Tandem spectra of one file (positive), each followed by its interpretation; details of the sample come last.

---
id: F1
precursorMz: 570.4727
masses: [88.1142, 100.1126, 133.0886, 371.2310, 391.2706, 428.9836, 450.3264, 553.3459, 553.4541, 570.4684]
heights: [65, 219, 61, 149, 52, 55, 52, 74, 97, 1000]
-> By mass alone: 100.1126 C6H14N+. RT 311 s.

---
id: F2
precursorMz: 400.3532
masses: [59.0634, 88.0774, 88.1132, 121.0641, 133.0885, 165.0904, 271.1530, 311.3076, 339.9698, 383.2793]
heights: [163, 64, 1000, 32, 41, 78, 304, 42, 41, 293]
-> By mass alone: 88.1132 C5H14N+, 88.0774 C4H10NO+. RT 185 s.

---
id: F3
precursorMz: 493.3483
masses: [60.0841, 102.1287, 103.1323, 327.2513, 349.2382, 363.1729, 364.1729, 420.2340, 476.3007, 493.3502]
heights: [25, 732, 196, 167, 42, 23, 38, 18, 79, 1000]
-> Ion formula C27H50NaO6+; adduct and structure open. This ion alone may not settle the call. RT 296 s.

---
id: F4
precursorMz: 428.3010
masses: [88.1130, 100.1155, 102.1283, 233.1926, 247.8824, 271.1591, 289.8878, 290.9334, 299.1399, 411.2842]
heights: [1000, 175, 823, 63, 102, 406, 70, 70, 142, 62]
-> By mass alone: 102.1283 C6H16N+, 88.1130 C5H14N+. RT 414 s.

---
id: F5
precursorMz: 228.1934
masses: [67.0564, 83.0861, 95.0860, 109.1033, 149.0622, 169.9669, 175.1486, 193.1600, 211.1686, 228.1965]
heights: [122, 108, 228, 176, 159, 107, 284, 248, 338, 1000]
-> Mass differences fit NH3 to 211.1686. Ranked ion formulas (unconfirmed): C13H26NO2+ (score 0.71, explains 50%). The first would be C13H25NO2 as [M+H]+. Under C13H26NO2+: assigned ions: 211.1686 C13H23O2+, 193.1600 C13H21O+, 175.1486 C13H19+, 95.0860 C7H11+, 83.0861 C6H11+. RT 177 s.

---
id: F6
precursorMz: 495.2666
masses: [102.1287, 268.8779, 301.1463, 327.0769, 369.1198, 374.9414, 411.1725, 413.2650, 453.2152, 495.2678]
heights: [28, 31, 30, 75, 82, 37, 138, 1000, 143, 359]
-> Ion formula probably C30H40O4P+. RT 256 s.
Structure candidates for C30H39O4P [M+H]+, most likely first: 0.06 bis[2,4-di(propan-2-yl)phenyl] phenyl phosphate, CC(C)c1ccc(OP(=O)(Oc2ccccc2)Oc2ccc(C(C)C)cc2C(C)C)c(C(C)C)c1; 0.04 bis[2,6-di(propan-2-yl)phenyl] phenyl phosphate, CC(C)c1cccc(C(C)C)c1OP(=O)(Oc1ccccc1)Oc1c(C(C)C)cccc1C(C)C; 0.90 something else
Annotated peaks: 495.2678 precursor; 453.2152 C27H34O4P+ loss of C3H6; 411.1725 C24H28O4P+ loss of C6H12; 327.0769 C18H16O4P+

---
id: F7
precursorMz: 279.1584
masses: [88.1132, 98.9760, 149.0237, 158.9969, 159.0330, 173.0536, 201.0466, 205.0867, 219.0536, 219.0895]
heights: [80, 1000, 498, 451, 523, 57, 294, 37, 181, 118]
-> Ion formula probably C16H23O4+. Possibly formed in the source. Some main peaks are unassigned, so the spectrum may be mixed. RT 388 s.

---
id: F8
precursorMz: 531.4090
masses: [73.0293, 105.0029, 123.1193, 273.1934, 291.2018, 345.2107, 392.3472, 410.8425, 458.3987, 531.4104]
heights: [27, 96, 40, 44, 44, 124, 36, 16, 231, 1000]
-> Likely formula C30H58O5S ([M+H]+, ion C30H59O5S+). This scan alone may not settle the call. RT 343 s.
Structure candidates for C30H58O5S [M+H]+, most likely first: 0.11 CCCCCCCCCCCCOC(=O)CCSCCC(=O)OCCCCCCCCCCCCO (in silico); 0.11 Didodecyl 3,3'-sulphinylbispropionate, CCCCCCCCCCCCOC(=O)CC[S+]([O-])CCC(=O)OCCCCCCCCCCCC; 0.06 CCCCCCCCCCCCOC(=O)CCSCCC(=O)OCCCCCCC(O)CCCCC; 0.72 something else
Annotated peaks: 531.4104 precursor; 345.2107 C18H33O4S+; 291.2018 C15H31O3S+; 73.0293 C3H5O2+

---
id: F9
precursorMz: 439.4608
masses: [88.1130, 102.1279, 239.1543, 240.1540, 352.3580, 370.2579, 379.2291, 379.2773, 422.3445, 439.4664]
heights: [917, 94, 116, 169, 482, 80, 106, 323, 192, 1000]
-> By mass alone: 102.1279 C6H16N+, 88.1130 C5H14N+. RT 396 s.

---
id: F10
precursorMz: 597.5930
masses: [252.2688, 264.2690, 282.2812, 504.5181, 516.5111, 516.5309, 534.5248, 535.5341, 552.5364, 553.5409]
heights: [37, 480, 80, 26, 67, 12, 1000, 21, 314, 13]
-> Likely the lipid Cer 37:1;O2 (C37H73NO3, [M+NH4]+). RT 422 s.
Annotated peaks: 552.5364 C35H70NO3+ loss of C2H7N; 534.5248 C35H68NO2+ loss of C2H9NO; 516.5111 C35H66NO+ loss of C2H11NO2; 282.2812 C18H36NO+; 264.2690 C18H34N+

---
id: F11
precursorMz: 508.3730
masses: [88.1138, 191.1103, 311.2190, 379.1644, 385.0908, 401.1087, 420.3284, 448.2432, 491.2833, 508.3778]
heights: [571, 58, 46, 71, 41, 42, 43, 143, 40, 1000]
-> Ion formula probably C26H55NO6P+. This scan alone may not settle the call. RT 181 s.
Structure candidates for C26H54NO6P [M+H]+, most likely first: 0.09 CCCCCCCCCCCCCCCCCC1OCC(COP(=O)([O-])OCC[N+](C)(C)C)O1; 0.03 2-acetyloxynonadecyl 2-(trimethylazaniumyl)ethyl phosphate, CCCCCCCCCCCCCCCCCC(COP(=O)([O-])OCC[N+](C)(C)C)OC(C)=O; 0.88 something else
Annotated peaks: 508.3778 precursor; 88.1138 C5H14N+

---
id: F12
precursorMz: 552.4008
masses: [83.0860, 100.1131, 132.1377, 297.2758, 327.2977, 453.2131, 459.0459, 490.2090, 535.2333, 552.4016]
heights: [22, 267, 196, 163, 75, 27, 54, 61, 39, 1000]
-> Tentatively the lipid LPC 20:0 (C28H58NO7P, [M+H]+). This scan alone may not settle the call. RT 193 s.
Annotated peaks: 552.4016 precursor; 132.1377 C7H18NO+; 100.1131 C6H14N+; 83.0860 C6H11+

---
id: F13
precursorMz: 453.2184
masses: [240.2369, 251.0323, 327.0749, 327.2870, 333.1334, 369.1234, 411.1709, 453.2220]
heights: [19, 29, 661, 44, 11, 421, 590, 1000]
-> Likely formula C27H33O4P ([M+H]+, ion C27H34O4P+). RT 197 s.
Structure candidates for C27H33O4P [M+H]+, most likely first: 0.23 Tris(4-isopropylphenyl) phosphate, CC(C)c1ccc(OP(=O)(Oc2ccc(C(C)C)cc2)Oc2ccc(C(C)C)cc2)cc1; 0.11 Tris(2-isopropylphenyl) phosphate, CC(C)c1ccccc1OP(=O)(Oc1ccccc1C(C)C)Oc1ccccc1C(C)C; 0.66 something else
Annotated peaks: 453.2220 precursor; 411.1709 C24H28O4P+ loss of C3H6; 369.1234 C21H22O4P+ loss of C6H12

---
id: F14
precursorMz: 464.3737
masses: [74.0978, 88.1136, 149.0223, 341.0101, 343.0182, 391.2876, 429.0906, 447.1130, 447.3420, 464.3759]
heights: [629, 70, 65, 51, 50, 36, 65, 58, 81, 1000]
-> Ion formula probably C28H50NO4+. Likely class: Steroids and steroid derivatives. RT 399 s.
Annotated peaks: 464.3759 precursor; 391.2876 C24H39O4+ loss of C4H11N; 149.0223 C8H5O3+; 88.1136 C5H14N+; 74.0978 C4H12N+

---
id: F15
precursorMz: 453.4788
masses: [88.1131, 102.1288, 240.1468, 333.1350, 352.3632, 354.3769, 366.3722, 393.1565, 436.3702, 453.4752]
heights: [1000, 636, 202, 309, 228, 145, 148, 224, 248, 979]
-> Ion formula probably C29H61N2O+. This scan alone may not settle the call. RT 307 s.
Annotated peaks: 453.4752 precursor; 366.3722 C24H48NO+ loss of C5H13N; 354.3769 C23H48NO+ loss of C6H13N; 102.1288 C6H16N+; 88.1131 C5H14N+

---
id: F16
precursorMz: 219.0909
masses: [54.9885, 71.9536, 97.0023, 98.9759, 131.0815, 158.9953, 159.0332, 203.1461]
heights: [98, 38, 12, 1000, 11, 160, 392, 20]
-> Likely metal adduct ion. RT 401 s.

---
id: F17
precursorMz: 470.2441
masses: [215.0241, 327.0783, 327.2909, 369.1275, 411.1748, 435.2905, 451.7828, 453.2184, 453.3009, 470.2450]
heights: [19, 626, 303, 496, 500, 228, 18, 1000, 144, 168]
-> Likely formula C27H33O4P ([M+NH4]+, ion C27H37NO4P+). RT 188 s.
Structure candidates for C27H33O4P [M+NH4]+, most likely first: 0.30 Tris(4-isopropylphenyl) phosphate, CC(C)c1ccc(OP(=O)(Oc2ccc(C(C)C)cc2)Oc2ccc(C(C)C)cc2)cc1; 0.20 Tris(2-isopropylphenyl) phosphate, CC(C)c1ccccc1OP(=O)(Oc1ccccc1C(C)C)Oc1ccccc1C(C)C; 0.06 tris(3-propan-2-ylphenyl) phosphate, CC(C)c1cccc(OP(=O)(Oc2cccc(C(C)C)c2)Oc2cccc(C(C)C)c2)c1; 0.44 something else
Annotated peaks: 470.2450 precursor; 453.2184 C27H34O4P+ loss of NH3; 411.1748 C24H28O4P+ loss of C3H9N; 369.1275 C21H22O4P+; 327.0783 C18H16O4P+

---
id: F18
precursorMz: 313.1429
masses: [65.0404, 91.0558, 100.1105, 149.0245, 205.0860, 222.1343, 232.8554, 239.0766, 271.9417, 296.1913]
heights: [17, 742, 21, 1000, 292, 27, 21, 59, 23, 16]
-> [M+H]+ of C19H20O4; probably Benzyl butyl phthalate, CCCCOC(=O)c1ccccc1C(=O)OCc1ccccc1 or a near isomer. RT 406 s.
Structure candidates for C19H20O4 [M+H]+, most likely first: 0.45 Benzyl butyl phthalate, CCCCOC(=O)c1ccccc1C(=O)OCc1ccccc1; 0.55 something else
Annotated peaks: 205.0860 C12H13O3+; 149.0245 C8H5O3+; 91.0558 C7H7+

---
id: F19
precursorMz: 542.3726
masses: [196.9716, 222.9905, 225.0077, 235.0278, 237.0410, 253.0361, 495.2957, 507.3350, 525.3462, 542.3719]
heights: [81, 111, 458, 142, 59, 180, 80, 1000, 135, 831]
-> Mass differences fit NH3 to 525.3462, H2O + NH3 to 507.3350. Ranked ion formulas (unconfirmed): C26H58NO6P2+ (score 0.63, explains 81%). The first would be C26H57NO6P2 as [M+H]+. Under C26H58NO6P2+: main product ions: 525.3462 C26H55O6P2+, 507.3350 C26H53O5P2+, 235.0278 C8H13O4P2+, 225.0077 C6H11O5P2+. RT 305 s.

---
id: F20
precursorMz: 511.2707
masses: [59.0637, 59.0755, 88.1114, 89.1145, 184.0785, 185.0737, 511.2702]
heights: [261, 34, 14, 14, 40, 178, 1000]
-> Ion formula probably C29H40N2O4P+. This ion alone may not settle the call. RT 196 s.

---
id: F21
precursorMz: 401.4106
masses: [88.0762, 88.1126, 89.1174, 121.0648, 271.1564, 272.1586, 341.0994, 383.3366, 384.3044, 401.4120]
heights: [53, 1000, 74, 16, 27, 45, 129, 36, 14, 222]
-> Ion formula probably C24H53N2O2+. This ion alone may not settle the call. RT 174 s.
Annotated peaks: 401.4120 precursor; 88.1126 C5H14N+; 88.0762 C4H10NO+

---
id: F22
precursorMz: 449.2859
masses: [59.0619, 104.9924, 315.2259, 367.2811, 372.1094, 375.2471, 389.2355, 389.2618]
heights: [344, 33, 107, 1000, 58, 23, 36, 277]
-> By mass alone: 59.0619 C2H7N2+. Ranked ion formulas (unconfirmed): C21H41N2O8+ (score 0.20, explains 87%). RT 187 s.

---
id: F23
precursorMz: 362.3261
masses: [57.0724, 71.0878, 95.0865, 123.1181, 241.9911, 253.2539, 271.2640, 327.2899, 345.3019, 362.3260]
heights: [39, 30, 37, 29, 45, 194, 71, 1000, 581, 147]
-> Likely the lipid MG 17:0 (C20H40O4, [M+NH4]+). RT 179 s.
Annotated peaks: 362.3260 precursor; 345.3019 C20H41O4+ loss of NH3; 327.2899 C20H39O3+ loss of H2O + NH3; 271.2640 C17H35O2+ loss of C3H9NO2; 253.2539 C17H33O+

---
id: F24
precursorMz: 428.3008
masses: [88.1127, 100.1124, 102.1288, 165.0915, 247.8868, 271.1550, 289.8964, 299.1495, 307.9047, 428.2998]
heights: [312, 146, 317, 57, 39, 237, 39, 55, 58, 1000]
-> Ranked ion formulas (unconfirmed): C23H42NO6+ (score 0.54, explains 71%). Under C23H42NO6+: main product ions: 299.1495 C15H23O6+, 271.1550 C14H23O5+, 165.0915 C10H13O2+, 102.1288 C6H16N+, 100.1124 C6H14N+, 88.1127 C5H14N+. RT 232 s.

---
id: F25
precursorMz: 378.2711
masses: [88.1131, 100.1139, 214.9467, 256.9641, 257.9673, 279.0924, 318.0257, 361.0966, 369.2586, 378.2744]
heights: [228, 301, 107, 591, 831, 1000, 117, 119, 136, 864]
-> By mass alone: 88.1131 C5H14N+. RT 367 s.

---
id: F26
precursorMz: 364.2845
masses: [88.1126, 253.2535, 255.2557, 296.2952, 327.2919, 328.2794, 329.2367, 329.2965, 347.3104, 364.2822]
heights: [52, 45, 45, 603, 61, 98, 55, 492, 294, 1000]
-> Ion formula probably C20H39NNaO3+. This ion alone may not settle the call. RT 187 s.

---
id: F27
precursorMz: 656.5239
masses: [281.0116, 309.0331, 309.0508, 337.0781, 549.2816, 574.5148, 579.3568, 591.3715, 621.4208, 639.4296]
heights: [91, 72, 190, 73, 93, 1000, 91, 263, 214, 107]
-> Ion formula C41H70NO5+; adduct and structure open. This scan alone may not settle the call. RT 429 s.
Annotated peaks: 574.5148 C37H68NO3+ loss of C4H2O2

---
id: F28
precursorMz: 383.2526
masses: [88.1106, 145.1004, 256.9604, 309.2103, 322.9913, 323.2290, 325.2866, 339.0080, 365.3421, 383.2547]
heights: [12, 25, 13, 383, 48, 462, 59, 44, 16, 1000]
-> Ion formula probably C20H40KO4+. This ion alone may not settle the call. RT 190 s.

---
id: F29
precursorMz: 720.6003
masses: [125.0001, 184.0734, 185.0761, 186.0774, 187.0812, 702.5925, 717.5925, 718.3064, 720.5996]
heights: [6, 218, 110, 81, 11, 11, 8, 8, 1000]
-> Ranked ion formulas (unconfirmed): C39H83N3O6P+ (score 0.35, explains 82%). RT 375 s.

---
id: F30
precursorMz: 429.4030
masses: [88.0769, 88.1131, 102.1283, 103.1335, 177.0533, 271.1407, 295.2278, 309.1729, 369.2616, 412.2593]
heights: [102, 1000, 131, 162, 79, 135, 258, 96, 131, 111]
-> By mass alone: 102.1283 C6H16N+, 88.1131 C5H14N+, 88.0769 C4H10NO+. RT 187 s.

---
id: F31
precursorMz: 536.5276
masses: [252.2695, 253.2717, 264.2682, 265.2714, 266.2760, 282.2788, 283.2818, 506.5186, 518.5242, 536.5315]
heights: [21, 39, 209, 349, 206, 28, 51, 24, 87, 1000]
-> Ion formula probably C35H68NO2+. What was isolated is the M+2 isotope of that ion. RT 429 s.

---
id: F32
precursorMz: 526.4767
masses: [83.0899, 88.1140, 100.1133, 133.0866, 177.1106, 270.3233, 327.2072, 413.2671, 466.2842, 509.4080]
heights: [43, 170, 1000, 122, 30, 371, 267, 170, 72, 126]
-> Ion formula probably C32H64NO4+. This scan alone may not settle the call. RT 331 s.
Annotated peaks: 100.1133 C6H14N+

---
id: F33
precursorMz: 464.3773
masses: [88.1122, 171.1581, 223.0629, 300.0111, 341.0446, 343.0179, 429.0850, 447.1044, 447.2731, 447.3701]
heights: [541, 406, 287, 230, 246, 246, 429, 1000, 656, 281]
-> By mass alone: 88.1122 C5H14N+. RT 170 s.

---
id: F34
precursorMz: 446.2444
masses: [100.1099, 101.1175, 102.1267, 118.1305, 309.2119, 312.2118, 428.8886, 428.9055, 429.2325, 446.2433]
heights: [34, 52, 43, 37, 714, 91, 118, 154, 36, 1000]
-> By mass alone: 102.1267 C6H16N+. Ranked ion formulas (unconfirmed): C25H37NO4P+ (score 0.22, explains 42%). RT 187 s.

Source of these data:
Material: lipid standards
Run type: standard
Data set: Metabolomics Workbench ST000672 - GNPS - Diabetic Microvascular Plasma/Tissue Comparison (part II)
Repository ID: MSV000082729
